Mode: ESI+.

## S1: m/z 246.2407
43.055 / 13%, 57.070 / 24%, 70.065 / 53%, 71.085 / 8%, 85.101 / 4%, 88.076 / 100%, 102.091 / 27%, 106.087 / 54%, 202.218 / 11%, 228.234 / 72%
Low-mass fragments fit 106.087 C4H12NO2+, 88.076 C4H10NO+, 71.085 C5H11+, 57.070 C4H9+, 43.055 C3H7+. tR 50 s.

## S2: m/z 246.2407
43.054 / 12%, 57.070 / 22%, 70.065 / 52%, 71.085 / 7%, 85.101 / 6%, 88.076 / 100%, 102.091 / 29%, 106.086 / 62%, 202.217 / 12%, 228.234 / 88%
Low-mass fragments fit 106.086 C4H12NO2+, 88.076 C4H10NO+, 71.085 C5H11+, 57.070 C4H9+, 43.054 C3H7+. tR 51 s.

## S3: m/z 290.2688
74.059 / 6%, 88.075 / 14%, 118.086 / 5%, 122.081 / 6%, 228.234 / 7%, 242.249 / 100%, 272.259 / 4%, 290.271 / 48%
The ion is C16H36NO3+. tR 53 s.

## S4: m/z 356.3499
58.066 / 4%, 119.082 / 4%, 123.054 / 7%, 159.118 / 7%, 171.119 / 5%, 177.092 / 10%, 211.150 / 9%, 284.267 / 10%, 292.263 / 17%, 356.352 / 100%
Ion formula probably C22H46NO2+. This scan alone may not settle the call. tR 54 s.

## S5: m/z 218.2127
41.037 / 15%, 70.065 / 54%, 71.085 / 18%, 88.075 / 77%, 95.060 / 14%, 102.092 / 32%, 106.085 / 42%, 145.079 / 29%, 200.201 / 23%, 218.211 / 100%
Neutral losses: H2O to 200.201. Tentatively 2-[2-hydroxyethyl(octyl)amino]ethanol, CCCCCCCCN(CCO)CCO (C12H27NO2, [M+H]+). Estimated probability 0.56. tR 54 s.
Possible structures (probability): 2-[2-hydroxyethyl(octyl)amino]ethanol, CCCCCCCCN(CCO)CCO as [M+H]+, p=56% | Dodecanoic acid, CCCCCCCCCCCC(=O)O as [M+NH4]+, p=7% | none of these, p=37%

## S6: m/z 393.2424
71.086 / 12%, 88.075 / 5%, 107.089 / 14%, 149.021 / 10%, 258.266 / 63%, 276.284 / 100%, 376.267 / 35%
Ion formula probably C19H38O6P+. This scan alone may not settle the call. Some main peaks are unassigned, so the spectrum may be mixed. tR 55 s.

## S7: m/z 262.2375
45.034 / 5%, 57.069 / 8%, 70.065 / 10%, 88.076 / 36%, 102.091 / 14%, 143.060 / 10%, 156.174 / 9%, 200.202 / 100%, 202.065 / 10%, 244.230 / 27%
Tentatively 2-[2-(2-hydroxyethoxy)ethyl-octylamino]ethanol, CCCCCCCCN(CCO)CCOCCO (C14H31NO3, [M+H]+). Estimated probability 0.70. tR 56 s.
Possible structures for C14H31NO3 [M+H]+ (probability): 2-[2-(2-hydroxyethoxy)ethyl-octylamino]ethanol, CCCCCCCCN(CCO)CCOCCO, p=70% | none of these, p=30%

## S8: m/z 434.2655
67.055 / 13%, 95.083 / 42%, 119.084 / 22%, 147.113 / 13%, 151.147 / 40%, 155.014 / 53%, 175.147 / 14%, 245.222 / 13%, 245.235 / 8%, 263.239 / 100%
Ion formula probably C21H41NO6P+. Estimated probability 0.53. tR 57 s.

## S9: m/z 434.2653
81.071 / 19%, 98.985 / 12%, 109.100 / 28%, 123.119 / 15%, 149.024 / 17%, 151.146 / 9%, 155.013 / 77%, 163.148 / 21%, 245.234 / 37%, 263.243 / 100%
Low-mass fragments fit 163.148 C12H19+, 81.071 C6H9+. tR 57 s.

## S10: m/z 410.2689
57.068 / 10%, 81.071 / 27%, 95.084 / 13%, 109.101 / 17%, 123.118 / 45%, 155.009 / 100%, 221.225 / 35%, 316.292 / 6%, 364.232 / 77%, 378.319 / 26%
Low-mass fragments fit 109.101 C8H13+, 81.071 C6H9+, 57.068 C4H9+. tR 58 s.

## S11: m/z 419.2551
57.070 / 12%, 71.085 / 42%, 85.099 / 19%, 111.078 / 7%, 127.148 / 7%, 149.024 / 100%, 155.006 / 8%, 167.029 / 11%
Ion formula probably C21H40O6P+. Another ion of the same compound would help confirm this. Estimated probability 0.78. tR 58 s.

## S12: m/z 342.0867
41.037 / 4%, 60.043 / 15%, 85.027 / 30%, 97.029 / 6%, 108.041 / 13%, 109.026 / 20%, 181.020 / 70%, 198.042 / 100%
Low-mass fragments fit 60.043 C2H6NO+. Ranked ion formulas (unconfirmed): C17H16N3O3S+, score 0.26; C18H17NO4P+, score 0.14. tR 58 s.

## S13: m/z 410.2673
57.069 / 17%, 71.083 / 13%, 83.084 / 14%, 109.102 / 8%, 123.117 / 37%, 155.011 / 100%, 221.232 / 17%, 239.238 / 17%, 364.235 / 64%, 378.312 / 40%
Low-mass fragments fit 123.117 C9H15+, 109.102 C8H13+, 83.084 C6H11+, 57.069 C4H9+. tR 58 s.

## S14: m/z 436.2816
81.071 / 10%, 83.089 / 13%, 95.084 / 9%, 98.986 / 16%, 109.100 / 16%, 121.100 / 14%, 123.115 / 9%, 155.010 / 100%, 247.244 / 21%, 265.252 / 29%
Ion formula probably C21H43NO6P+. Estimated probability 0.89. tR 58 s.
Possible structures for C21H39O6P [M+NH4]+ (probability): CPA(18:1(9Z)/0:0), CCCCCCCCC=CCCCCCCCC(=O)OCC1COP(=O)(O)O1, p=23% | none of these, p=77%

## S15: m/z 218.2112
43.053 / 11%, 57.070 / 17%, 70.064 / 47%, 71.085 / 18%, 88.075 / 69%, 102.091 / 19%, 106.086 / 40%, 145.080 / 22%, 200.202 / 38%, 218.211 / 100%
Neutral losses: H2O to 200.202. Tentatively 2-[2-hydroxyethyl(octyl)amino]ethanol, CCCCCCCCN(CCO)CCO (C12H27NO2, [M+H]+). Estimated probability 0.57. tR 59 s.
Possible structures (probability): 2-[2-hydroxyethyl(octyl)amino]ethanol, CCCCCCCCN(CCO)CCO as [M+H]+, p=57% | Dodecanoic acid, CCCCCCCCCCCC(=O)O as [M+NH4]+, p=7% | none of these, p=36%

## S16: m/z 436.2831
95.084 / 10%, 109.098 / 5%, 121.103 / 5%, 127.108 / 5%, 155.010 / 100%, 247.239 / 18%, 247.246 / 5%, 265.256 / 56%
Ion formula probably C21H43NO6P+. Estimated probability 0.89. tR 60 s.

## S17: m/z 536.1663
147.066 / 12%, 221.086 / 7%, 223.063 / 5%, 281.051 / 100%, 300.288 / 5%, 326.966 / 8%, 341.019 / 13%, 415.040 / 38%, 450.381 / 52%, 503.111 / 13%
Reads as siloxane background ion. Estimated probability 0.95. tR 60 s.

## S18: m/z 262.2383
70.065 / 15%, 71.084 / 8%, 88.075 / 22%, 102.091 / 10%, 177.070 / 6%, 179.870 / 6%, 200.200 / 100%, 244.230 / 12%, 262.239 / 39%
Tentatively 2-[2-(2-hydroxyethoxy)ethyl-octylamino]ethanol, CCCCCCCCN(CCO)CCOCCO (C14H31NO3, [M+H]+). Estimated probability 0.70. tR 60 s.
Possible structures for C14H31NO3 [M+H]+ (probability): 2-[2-(2-hydroxyethoxy)ethyl-octylamino]ethanol, CCCCCCCCN(CCO)CCOCCO, p=70% | none of these, p=30%

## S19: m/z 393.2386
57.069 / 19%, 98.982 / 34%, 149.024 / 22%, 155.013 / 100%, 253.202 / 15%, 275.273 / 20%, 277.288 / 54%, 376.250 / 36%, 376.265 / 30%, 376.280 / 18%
Low-mass fragments fit 57.069 C4H9+. tR 61 s.

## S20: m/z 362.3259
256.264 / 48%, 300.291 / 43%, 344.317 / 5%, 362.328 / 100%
Tentatively CCCCCCCCCCCCN(CCOCCO)CCOCCO or a related isomer (C20H43NO4, [M+H]+). Estimated probability 0.54. tR 65 s.
Possible structures for C20H43NO4 [M+H]+ (probability): CCCCCCCCCCCCN(CCOCCO)CCOCCO, p=54% | none of these, p=46%

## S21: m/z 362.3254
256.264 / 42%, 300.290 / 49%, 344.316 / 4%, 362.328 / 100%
Tentatively CCCCCCCCCCCCN(CCOCCO)CCOCCO or a related isomer (C20H43NO4, [M+H]+). Likely class: Organonitrogen compounds. Estimated probability 0.54. tR 66 s.
Possible structures for C20H43NO4 [M+H]+ (probability): CCCCCCCCCCCCN(CCOCCO)CCOCCO, p=54% | none of these, p=46%

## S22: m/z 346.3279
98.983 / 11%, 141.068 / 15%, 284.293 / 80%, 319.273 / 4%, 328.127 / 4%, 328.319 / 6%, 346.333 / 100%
Tentatively 2-[2-(2-hydroxyethoxy)ethyl-tetradecylamino]ethanol, CCCCCCCCCCCCCCN(CCO)CCOCCO or a related isomer (C20H43NO3, [M+H]+). Estimated probability 0.62. tR 67 s.
Possible structures for C20H43NO3 [M+H]+ (probability): 2-[2-(2-hydroxyethoxy)ethyl-tetradecylamino]ethanol, CCCCCCCCCCCCCCN(CCO)CCOCCO, p=62% | none of these, p=38%

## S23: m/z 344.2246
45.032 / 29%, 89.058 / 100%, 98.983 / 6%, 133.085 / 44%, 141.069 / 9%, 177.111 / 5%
Likely heptaethylene glycol, OCCOCCOCCOCCOCCOCCOCCO (C14H30O8, [M+NH4]+). Estimated probability 0.89. tR 71 s.
Possible structures for C14H30O8 [M+NH4]+ (probability): heptaethylene glycol, OCCOCCOCCOCCOCCOCCOCCO, p=89% | none of these, p=11%

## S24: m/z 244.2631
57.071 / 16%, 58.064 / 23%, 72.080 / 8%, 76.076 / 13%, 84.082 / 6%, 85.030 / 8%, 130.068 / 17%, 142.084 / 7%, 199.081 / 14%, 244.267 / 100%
Low-mass fragments fit 76.076 C3H10NO+, 72.080 C4H10N+, 58.064 C3H8N+, 57.071 C4H9+. tR 72 s.

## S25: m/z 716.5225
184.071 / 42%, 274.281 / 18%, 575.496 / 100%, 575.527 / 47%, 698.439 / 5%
Ion formula probably C39H75NO8P+. Estimated probability 0.81. tR 72 s.

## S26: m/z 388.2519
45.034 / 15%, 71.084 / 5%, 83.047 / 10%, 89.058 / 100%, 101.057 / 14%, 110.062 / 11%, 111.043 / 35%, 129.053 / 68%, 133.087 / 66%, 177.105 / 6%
The ion is C16H38NO9+. This scan alone may not settle the call. Estimated probability 0.98. tR 75 s.

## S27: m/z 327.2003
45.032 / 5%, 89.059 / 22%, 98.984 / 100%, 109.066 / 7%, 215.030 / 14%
The ion is C14H31O8+. Some main peaks are unassigned, so the spectrum may be mixed. tR 75 s.

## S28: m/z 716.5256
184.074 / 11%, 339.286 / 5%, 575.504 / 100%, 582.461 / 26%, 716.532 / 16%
Neutral losses: C2H8NO4P to 575.504. Ion formula probably C39H75NO8P+. This scan alone may not settle the call. Estimated probability 0.73. tR 76 s.

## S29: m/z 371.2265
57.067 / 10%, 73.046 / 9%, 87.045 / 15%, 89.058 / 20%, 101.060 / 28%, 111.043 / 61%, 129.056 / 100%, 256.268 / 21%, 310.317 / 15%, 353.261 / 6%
The ion is C16H35O9+. Another ion of the same compound would help confirm this. tR 77 s.

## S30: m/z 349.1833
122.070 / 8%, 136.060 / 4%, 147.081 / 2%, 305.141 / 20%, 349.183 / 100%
The ion is C14H30NaO8+. Another ion of the same compound would help confirm this. tR 77 s.

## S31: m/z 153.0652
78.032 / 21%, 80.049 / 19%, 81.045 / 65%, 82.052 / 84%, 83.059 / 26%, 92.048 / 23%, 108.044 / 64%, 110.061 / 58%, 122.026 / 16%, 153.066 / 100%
Neutral losses: CH3NO to 108.044. Likely N1-Methyl-2-pyridone-5-carboxamide, Cn1cc(C(N)=O)ccc1=O (C7H8N2O2, [M+H]+). Estimated probability 0.80. tR 79 s.
Possible structures for C7H8N2O2 [M+H]+ (probability): N1-Methyl-2-pyridone-5-carboxamide, Cn1cc(C(N)=O)ccc1=O, p=80% | none of these, p=20%

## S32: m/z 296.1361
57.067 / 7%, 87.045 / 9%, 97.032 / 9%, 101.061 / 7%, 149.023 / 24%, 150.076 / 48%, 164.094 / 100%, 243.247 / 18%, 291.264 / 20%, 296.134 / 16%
Low-mass fragments fit 101.061 C5H9O2+, 87.045 C4H7O2+. Ranked ion formulas (unconfirmed): C17H18N3O2+, score 0.67. If right, neutral C17H17N3O2, [M+H]+. tR 80 s.

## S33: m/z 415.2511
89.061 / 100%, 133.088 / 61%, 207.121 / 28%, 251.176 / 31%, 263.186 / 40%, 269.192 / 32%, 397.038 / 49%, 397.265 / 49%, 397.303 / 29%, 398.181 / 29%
Neutral losses: C6H10O4 to 269.192. Ion formula probably C18H39O10+. tR 90 s.

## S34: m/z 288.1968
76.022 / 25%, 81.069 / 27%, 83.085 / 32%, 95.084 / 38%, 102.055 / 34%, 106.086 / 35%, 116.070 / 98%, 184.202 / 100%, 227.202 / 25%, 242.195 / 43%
C15H30NO2S+; most likely C15H29NO2S as [M+H]+. No structure assigned. Estimated probability 0.71. tR 91 s.
Possible structures for C15H29NO2S [M+H]+ (probability): 2-undecyl-1,3-thiazolidine-4-carboxylic Acid, CCCCCCCCCCCC1NC(C(=O)O)CS1, p=44% | CCCCCCCCCC=CCNC(CS)C(=O)O (in silico), p=4% | none of these, p=52%

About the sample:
Preparation in this study: UPLC-QTOF-MS of vinegar, positive mode.
Study design: Metabolites in vinegar were profiled by UPLC-QTOF-MS.
Method: positive mode UPLC-QTOF
Run type: pooled QC
Dataset: Analysis of metabolites in vinegar using UPLC-Qtof-MS
Keywords: vinegar
MassIVE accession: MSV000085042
